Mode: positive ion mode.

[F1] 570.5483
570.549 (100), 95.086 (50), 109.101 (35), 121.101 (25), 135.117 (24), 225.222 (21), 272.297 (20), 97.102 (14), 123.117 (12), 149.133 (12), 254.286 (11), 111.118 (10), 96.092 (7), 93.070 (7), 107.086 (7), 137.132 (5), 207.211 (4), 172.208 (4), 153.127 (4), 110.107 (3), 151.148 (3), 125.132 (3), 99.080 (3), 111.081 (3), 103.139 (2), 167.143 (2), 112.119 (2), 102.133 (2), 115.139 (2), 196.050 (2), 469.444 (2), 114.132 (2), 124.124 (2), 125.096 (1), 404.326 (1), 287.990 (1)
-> Small ions: 151.148 C11H19+, 149.133 C11H17+, 137.132 C10H17+, 135.117 C10H15+, 123.117 C9H15+, 121.101 C9H13+, 111.118 C8H15+, 111.081 C7H11O+, 109.101 C8H13+, 107.086 C8H11+, 97.102 C7H13+, 95.086 C7H11+, 93.070 C7H9+. Tentative formulas, best first: C35H72NO4+, score 0.40. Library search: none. Eluted at 14.5 min.

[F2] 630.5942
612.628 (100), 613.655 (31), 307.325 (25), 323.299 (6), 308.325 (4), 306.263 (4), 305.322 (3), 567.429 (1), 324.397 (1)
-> Likely inorganic or metal-containing ion. This scan alone may not settle the call. (p = 0.78). Eluted at 14.6 min.

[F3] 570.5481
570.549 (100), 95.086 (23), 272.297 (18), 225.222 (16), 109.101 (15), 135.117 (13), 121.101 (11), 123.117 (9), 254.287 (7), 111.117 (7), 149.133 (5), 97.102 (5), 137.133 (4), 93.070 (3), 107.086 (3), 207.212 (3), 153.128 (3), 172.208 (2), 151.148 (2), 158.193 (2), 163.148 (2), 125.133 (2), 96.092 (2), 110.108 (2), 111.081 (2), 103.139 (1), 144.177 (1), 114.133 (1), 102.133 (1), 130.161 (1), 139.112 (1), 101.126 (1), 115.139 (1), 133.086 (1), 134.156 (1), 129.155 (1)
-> Small ions: 163.148 C12H19+, 153.128 C10H17O+, 151.148 C11H19+, 149.133 C11H17+, 137.133 C10H17+, 135.117 C10H15+, 125.133 C9H17+, 123.117 C9H15+, 121.101 C9H13+, 111.117 C8H15+, 111.081 C7H11O+, 109.101 C8H13+, 107.086 C8H11+, 97.102 C7H13+, 95.086 C7H11+, 93.070 C7H9+. Formula: undetermined. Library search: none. Eluted at 14.6 min.

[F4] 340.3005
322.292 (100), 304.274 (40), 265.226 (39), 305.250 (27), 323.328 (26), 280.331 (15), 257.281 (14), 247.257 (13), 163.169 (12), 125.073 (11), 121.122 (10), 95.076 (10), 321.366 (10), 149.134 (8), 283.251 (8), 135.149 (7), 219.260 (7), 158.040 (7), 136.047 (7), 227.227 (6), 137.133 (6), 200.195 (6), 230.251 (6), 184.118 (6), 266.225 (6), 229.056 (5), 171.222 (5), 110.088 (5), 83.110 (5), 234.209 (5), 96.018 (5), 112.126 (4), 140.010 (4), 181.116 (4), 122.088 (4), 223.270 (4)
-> The ion is C24H38N+. This scan alone may not settle the call. Eluted at 14.7 min.

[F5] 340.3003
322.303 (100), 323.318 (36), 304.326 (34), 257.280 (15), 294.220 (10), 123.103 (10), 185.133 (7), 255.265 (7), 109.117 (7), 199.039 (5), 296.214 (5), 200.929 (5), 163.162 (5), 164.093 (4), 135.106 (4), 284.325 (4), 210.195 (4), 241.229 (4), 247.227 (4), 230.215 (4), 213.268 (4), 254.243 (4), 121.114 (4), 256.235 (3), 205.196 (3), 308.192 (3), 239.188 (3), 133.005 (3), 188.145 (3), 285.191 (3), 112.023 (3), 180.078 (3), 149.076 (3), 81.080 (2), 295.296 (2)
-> The ion is C24H38N+. This scan alone may not settle the call. Some main peaks are unassigned, so the spectrum may be mixed. Eluted at 14.9 min.

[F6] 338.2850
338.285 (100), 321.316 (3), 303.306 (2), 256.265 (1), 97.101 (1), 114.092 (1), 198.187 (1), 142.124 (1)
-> Small ions: 114.092 C6H12NO+, 97.101 C7H13+. Formula: undetermined. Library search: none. Eluted at 14.9 min.

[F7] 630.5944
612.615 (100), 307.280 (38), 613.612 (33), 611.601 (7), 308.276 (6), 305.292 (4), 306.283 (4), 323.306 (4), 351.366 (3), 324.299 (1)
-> Likely inorganic or metal-containing ion. This scan alone may not settle the call. (p = 0.78). Eluted at 15.0 min.

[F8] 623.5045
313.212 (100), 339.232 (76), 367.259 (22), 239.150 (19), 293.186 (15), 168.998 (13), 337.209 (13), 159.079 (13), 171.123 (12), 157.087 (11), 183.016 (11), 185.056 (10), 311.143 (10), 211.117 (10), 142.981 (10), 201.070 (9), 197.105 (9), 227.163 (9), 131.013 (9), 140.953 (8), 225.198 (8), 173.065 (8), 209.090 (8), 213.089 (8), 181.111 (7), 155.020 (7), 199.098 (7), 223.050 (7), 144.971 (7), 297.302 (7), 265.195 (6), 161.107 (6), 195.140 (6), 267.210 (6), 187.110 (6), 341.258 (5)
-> The ion is C41H67O4+. This scan alone may not settle the call. Some main peaks are unassigned, so the spectrum may be mixed. Eluted at 15.0 min.

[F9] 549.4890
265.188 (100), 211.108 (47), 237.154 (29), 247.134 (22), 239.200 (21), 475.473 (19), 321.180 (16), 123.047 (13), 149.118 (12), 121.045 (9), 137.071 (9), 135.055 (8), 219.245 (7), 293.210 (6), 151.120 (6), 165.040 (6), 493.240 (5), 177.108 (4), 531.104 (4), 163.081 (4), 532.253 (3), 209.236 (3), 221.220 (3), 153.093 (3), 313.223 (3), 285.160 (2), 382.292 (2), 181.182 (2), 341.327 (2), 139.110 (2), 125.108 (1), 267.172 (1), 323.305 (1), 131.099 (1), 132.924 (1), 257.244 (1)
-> The ion is C35H65O4+. This scan alone may not settle the call. Some main peaks are unassigned, so the spectrum may be mixed. Eluted at 15.1 min.

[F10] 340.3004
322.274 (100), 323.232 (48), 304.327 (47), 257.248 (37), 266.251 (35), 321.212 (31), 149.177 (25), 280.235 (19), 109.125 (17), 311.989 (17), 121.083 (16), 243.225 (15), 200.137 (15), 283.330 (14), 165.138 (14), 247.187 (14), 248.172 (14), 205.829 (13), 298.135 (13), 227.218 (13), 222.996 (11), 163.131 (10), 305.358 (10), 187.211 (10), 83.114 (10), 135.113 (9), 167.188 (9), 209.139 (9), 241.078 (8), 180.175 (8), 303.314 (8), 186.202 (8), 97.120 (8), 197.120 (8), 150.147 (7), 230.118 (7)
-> Small ions: 135.113 C5H15N2O2+. Formula: undetermined. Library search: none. Eluted at 15.2 min.

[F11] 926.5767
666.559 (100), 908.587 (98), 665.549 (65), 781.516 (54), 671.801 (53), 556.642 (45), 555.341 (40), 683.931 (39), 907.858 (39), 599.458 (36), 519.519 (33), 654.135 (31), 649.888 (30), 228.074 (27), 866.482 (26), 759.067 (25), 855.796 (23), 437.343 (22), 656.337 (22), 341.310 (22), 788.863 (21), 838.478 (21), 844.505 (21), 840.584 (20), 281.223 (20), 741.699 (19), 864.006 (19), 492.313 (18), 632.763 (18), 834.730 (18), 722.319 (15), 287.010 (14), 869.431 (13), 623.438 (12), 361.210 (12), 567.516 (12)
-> Tentative composition C49H85NO13P+. Eluted at 15.2 min.

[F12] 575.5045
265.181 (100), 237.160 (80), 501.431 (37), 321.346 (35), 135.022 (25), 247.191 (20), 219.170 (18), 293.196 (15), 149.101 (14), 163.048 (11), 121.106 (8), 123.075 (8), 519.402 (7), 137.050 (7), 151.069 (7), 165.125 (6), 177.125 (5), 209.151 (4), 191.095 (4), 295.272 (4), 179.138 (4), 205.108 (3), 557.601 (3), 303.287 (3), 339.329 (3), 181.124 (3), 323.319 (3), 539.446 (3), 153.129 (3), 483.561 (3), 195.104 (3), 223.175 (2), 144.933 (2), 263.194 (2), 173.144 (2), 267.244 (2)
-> Tentative composition C37H67O4+. Eluted at 15.3 min.

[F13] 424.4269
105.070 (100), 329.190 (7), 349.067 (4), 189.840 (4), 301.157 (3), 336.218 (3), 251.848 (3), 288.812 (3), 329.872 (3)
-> Small ions: 105.070 C8H9+. Tentative formulas, best first: C26H54N3O+, score 0.08. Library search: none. Eluted at 15.3 min.

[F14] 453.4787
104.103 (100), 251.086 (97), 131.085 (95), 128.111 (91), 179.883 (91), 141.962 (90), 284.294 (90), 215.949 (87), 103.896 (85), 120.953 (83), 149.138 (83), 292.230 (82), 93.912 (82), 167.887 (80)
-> Tentative composition C29H61N2O+. This scan alone may not settle the call. Eluted at 15.3 min.

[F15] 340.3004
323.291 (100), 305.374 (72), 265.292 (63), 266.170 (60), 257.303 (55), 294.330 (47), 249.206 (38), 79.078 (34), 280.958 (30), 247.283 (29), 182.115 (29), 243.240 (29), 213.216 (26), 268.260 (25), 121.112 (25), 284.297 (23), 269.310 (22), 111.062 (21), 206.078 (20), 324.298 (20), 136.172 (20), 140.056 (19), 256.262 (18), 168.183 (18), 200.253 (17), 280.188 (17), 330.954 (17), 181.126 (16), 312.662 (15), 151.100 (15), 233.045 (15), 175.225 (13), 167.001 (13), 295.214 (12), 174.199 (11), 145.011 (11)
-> The ion is C24H38N+. This scan alone may not settle the call. Some main peaks are unassigned, so the spectrum may be mixed. Eluted at 15.4 min.

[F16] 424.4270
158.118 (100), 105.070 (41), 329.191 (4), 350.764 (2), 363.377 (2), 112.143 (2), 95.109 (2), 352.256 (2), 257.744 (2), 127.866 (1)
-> Small ions: 158.118 C8H16NO2+, 105.070 C8H9+. Formula: undetermined. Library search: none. Eluted at 15.5 min.

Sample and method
Organism or sample type: Homo sapiens
Instrument: LTQ Orbitrap Velos
Treatment: SARS-CoV-2 infection (USA-WA1/2020)
Strain: HEK293T-ACE2
Material: cells
Data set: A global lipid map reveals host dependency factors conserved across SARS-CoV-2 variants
